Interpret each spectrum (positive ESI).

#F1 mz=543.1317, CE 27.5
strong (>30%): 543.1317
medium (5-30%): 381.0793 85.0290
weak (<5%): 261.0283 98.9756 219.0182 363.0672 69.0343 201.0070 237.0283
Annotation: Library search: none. No confident formula. Mass differences fit C6H10O5 to 381.0793. By mass alone: 85.0290 C4H5O2+.

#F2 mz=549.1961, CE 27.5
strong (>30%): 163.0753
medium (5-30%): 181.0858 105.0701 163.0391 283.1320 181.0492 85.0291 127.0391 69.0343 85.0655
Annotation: Tentative composition C27H33O12+.
Fragment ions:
- 181.0858 C10H13O3+
- 181.0492 C9H9O4+
- 163.0753 C10H11O2+
- 163.0391 C9H7O3+
- 127.0391 C6H7O3+
- 105.0701 C8H9+
- 85.0655 C5H9O+
- 85.0291 C4H5O2+
- 69.0343 C4H5O+

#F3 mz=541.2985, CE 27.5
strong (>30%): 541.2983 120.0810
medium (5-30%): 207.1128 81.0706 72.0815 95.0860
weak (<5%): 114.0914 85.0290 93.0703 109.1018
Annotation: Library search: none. No confident formula. By mass alone: 120.0810 C8H10N+, 114.0914 C6H12NO+, 109.1018 C8H13+, 95.0860 C7H11+, 93.0703 C7H9+, 85.0290 C4H5O2+.

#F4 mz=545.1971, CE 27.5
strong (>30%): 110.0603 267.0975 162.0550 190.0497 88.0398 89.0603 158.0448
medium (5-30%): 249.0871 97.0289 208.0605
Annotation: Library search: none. Formula candidates: C23H33N2O13+, score 0.50. By mass alone: 158.0448 C6H8NO4+, 110.0603 C6H8NO+, 97.0289 C5H5O2+, 89.0603 C4H9O2+, 88.0398 C3H6NO2+.

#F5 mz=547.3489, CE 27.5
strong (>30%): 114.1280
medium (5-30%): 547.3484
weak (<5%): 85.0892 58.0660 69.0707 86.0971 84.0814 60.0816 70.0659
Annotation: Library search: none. Formula candidates: C29H47N4O6+, score 0.09. By mass alone: 114.1280 C7H16N+.

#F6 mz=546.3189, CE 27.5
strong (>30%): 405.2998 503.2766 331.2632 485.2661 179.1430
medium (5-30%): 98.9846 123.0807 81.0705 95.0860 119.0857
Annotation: Likely formula C27H48NO8P ([M+H]+, ion C27H49NO8P+).
Structure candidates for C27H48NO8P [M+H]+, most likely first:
- CCCCCc1oc(C=CCCCCCCCCC(=O)OCC(O)COP(=O)(O)OCCN)c(C)c1C (in silico): 0.14
- CCCCCc1oc(C=CCCCCCCCCC(=O)OC(CO)COP(=O)(O)OCCN)c(C)c1C (in silico): 0.03
- something else: 0.83
Fragment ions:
- 503.2766 C25H44O8P+ (C2H5N lost)
- 485.2661 C25H42O7P+ (C2H7NO lost)
- 405.2998 C25H41O4+
- 331.2632 C22H35O2+
- 179.1430 C12H19O+
- 123.0807 C8H11O+
- 119.0857 C9H11+
- 98.9846 H4O4P+
- 95.0860 C7H11+
- 81.0705 C6H9+

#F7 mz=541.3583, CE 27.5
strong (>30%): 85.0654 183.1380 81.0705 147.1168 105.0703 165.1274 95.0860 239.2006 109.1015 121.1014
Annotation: Tentative composition C26H53O11+.
Fragment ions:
- 239.2006 C15H27O2+
- 183.1380 C11H19O2+
- 165.1274 C11H17O+
- 147.1168 C11H15+
- 121.1014 C9H13+
- 109.1015 C8H13+
- 105.0703 C8H9+
- 95.0860 C7H11+
- 85.0654 C5H9O+
- 81.0705 C6H9+

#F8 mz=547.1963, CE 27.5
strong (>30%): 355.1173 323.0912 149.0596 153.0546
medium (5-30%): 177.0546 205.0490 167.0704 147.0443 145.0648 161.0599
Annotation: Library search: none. No confident formula. By mass alone: 153.0546 C8H9O3+.

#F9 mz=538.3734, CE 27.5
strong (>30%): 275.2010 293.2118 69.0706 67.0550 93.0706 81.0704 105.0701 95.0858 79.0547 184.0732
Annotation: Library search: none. No confident formula. By mass alone: 105.0701 C8H9+, 95.0858 C7H11+, 81.0704 C6H9+, 79.0547 C6H7+.

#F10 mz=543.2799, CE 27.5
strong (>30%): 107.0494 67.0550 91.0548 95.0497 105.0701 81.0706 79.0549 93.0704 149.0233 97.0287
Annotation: Tentative composition C27H43O11+.
Fragment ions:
- 149.0233 C8H5O3+
- 107.0494 C7H7O+
- 105.0701 C8H9+
- 97.0287 C5H5O2+
- 95.0497 C6H7O+
- 93.0704 C7H9+
- 91.0548 C7H7+
- 81.0706 C6H9+
- 79.0549 C6H7+
- 67.0550 C5H7+

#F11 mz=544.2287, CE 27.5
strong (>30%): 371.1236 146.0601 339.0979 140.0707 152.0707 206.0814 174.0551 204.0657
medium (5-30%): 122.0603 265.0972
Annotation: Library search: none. Formula candidates: C27H34N3O9+, score 0.16. By mass alone: 152.0707 C8H10NO2+, 140.0707 C7H10NO2+, 122.0603 C7H8NO+.

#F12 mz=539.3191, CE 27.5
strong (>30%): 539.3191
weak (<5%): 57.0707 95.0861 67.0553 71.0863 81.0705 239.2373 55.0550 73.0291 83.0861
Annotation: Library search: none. No confident formula. By mass alone: 95.0861 C7H11+, 83.0861 C6H11+, 81.0705 C6H9+.

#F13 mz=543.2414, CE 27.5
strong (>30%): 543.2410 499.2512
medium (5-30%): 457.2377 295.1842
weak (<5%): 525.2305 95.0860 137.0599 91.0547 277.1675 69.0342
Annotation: Tentative composition C24H40NaO12+.
Fragment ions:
- 543.2410 precursor
- 525.2305 C24H38NaO11+ (H2O lost)
- 499.2512 C23H40NaO10+ (CO2 lost)
- 137.0599 C8H9O2+
- 95.0860 C7H11+
- 91.0547 C7H7+
- 69.0342 C4H5O+

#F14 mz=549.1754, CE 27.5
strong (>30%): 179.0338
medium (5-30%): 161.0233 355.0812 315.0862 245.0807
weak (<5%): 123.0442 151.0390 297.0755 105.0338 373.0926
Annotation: Tentative composition C30H29O10+.
Fragment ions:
- 355.0812 C19H15O7+
- 315.0862 C17H15O6+
- 297.0755 C17H13O5+
- 245.0807 C14H13O4+
- 179.0338 C9H7O4+
- 161.0233 C9H5O3+
- 151.0390 C8H7O3+
- 123.0442 C7H7O2+

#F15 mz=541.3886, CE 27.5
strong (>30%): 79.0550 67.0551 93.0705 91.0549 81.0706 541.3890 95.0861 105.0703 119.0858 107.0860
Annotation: Tentative composition C34H53O5+.
Fragment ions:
- 541.3890 precursor
- 119.0858 C9H11+
- 107.0860 C8H11+
- 105.0703 C8H9+
- 95.0861 C7H11+
- 93.0705 C7H9+
- 91.0549 C7H7+
- 81.0706 C6H9+
- 79.0550 C6H7+
- 67.0551 C5H7+

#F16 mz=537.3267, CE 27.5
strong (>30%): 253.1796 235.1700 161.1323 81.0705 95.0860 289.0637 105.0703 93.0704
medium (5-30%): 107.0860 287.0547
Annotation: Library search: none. No confident formula. By mass alone: 161.1323 C12H17+, 107.0860 C8H11+, 105.0703 C8H9+, 95.0860 C7H11+, 93.0704 C7H9+, 81.0705 C6H9+.

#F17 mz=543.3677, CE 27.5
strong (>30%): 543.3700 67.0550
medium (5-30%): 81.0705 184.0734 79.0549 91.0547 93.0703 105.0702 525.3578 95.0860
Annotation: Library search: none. No confident formula. Mass differences fit H2O to 525.3578. By mass alone: 105.0702 C8H9+, 95.0860 C7H11+, 93.0703 C7H9+, 91.0547 C7H7+, 81.0705 C6H9+.

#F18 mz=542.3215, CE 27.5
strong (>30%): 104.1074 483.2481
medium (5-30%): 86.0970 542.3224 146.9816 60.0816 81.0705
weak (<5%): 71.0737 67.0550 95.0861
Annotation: Likely formula C26H50NO7P ([M+Na]+, ion C26H50NNaO7P+). Likely class: Glycerophospholipids.
Fragment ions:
- 542.3224 precursor
- 483.2481 C23H41NaO7P+ (C3H9N lost)
- 146.9816 C2H5NaO4P+
- 104.1074 C5H14NO+
- 86.0970 C5H12N+
- 81.0705 C6H9+
- 67.0550 C5H7+
- 60.0816 C3H10N+

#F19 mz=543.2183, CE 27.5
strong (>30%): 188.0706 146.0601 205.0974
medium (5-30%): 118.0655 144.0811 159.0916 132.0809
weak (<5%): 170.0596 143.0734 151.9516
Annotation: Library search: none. Formula candidates: C24H35N2O12+, score 0.76. Under C24H35N2O12+: main product ions: 205.0974 C11H13N2O2+, 188.0706 C11H10NO2+, 170.0596 C11H8NO+, 159.0916 C10H11N2+, 146.0601 C9H8NO+, 144.0811 C10H10N+, 132.0809 C9H10N+, 118.0655 C8H8N+.

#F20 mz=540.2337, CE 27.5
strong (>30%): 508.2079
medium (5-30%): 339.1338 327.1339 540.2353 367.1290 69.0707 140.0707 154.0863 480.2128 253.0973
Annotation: Likely formula C28H33N3O8 ([M+H]+, ion C28H34N3O8+).
Fragment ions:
- 540.2353 precursor
- 508.2079 C27H30N3O7+ (CH4O lost)
- 480.2128 C26H30N3O6+ (C2H4O2 lost)
- 367.1290 C20H19N2O5+
- 339.1338 C19H19N2O4+
- 327.1339 C18H19N2O4+
- 253.0973 C15H13N2O2+
- 154.0863 C8H12NO2+
- 140.0707 C7H10NO2+
- 69.0707 C5H9+

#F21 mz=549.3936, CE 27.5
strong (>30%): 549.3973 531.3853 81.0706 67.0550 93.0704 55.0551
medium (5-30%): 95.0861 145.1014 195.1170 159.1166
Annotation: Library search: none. No confident formula. By mass alone: 145.1014 C11H13+, 95.0861 C7H11+, 93.0704 C7H9+.

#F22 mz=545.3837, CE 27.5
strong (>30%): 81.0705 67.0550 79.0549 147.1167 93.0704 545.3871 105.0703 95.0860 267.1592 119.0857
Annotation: Tentative composition C33H53O6+.
Fragment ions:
- 545.3871 precursor
- 267.1592 C15H23O4+
- 147.1167 C11H15+
- 119.0857 C9H11+
- 105.0703 C8H9+
- 95.0860 C7H11+
- 93.0704 C7H9+
- 81.0705 C6H9+
- 79.0549 C6H7+
- 67.0550 C5H7+

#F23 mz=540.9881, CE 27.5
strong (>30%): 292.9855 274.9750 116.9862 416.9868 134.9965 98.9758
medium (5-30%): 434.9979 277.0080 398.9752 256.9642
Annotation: Likely inorganic or metal-containing ion.

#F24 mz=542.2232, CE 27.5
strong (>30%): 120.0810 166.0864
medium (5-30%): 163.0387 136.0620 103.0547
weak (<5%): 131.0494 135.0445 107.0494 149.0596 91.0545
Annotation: Tentative composition C25H36NO12+.
Fragment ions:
- 166.0864 C9H12NO2+
- 163.0387 C9H7O3+
- 131.0494 C9H7O+
- 120.0810 C8H10N+
- 103.0547 C8H7+

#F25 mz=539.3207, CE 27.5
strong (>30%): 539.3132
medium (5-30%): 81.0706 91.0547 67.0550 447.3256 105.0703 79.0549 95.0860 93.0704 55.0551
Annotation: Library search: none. No confident formula. By mass alone: 105.0703 C8H9+, 95.0860 C7H11+, 93.0704 C7H9+, 91.0547 C7H7+.

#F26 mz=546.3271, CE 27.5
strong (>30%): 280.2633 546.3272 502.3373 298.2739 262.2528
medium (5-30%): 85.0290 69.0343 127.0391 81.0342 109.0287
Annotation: Likely formula C27H47NO10 ([M+H]+, ion C27H48NO10+).
Fragment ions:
- 546.3272 precursor
- 502.3373 C26H48NO8+ (CO2 lost)
- 298.2739 C18H36NO2+
- 280.2633 C18H34NO+
- 262.2528 C18H32N+
- 127.0391 C6H7O3+
- 109.0287 C6H5O2+
- 85.0290 C4H5O2+
- 81.0342 C5H5O+
- 69.0343 C4H5O+

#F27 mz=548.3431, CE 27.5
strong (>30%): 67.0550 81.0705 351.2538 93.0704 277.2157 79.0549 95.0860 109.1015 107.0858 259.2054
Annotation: Tentatively the lipid MGMG 18:3;O (C27H46O10, [M+NH4]+).
Fragment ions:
- 351.2538 C21H35O4+
- 277.2157 C18H29O2+
- 259.2054 C18H27O+
- 109.1015 C8H13+
- 107.0858 C8H11+
- 95.0860 C7H11+
- 93.0704 C7H9+
- 81.0705 C6H9+
- 79.0549 C6H7+
- 67.0550 C5H7+

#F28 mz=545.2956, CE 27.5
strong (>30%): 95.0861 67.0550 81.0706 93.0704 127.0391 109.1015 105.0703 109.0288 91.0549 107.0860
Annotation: Tentative composition C27H45O11+.
Fragment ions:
- 127.0391 C6H7O3+
- 109.1015 C8H13+
- 109.0288 C6H5O2+
- 107.0860 C8H11+
- 105.0703 C8H9+
- 95.0861 C7H11+
- 93.0704 C7H9+
- 91.0549 C7H7+
- 81.0706 C6H9+
- 67.0550 C5H7+

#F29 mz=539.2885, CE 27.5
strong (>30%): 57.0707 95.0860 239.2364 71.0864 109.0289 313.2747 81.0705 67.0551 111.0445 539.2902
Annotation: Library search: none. No confident formula. By mass alone: 111.0445 C6H7O2+, 109.0289 C6H5O2+, 95.0860 C7H11+.

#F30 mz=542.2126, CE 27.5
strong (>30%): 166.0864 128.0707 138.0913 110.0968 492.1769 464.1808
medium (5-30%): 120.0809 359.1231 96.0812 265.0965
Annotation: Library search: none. No confident formula. By mass alone: 138.0913 C8H12NO+, 128.0707 C6H10NO2+, 120.0809 C8H10N+, 110.0968 C7H12N+, 96.0812 C6H10N+.

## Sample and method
Source given for the study: Morus alba
Instrument: Q Exactive
Title: Reference metabolome of Morus alba, several tissues, redundant spectra removed
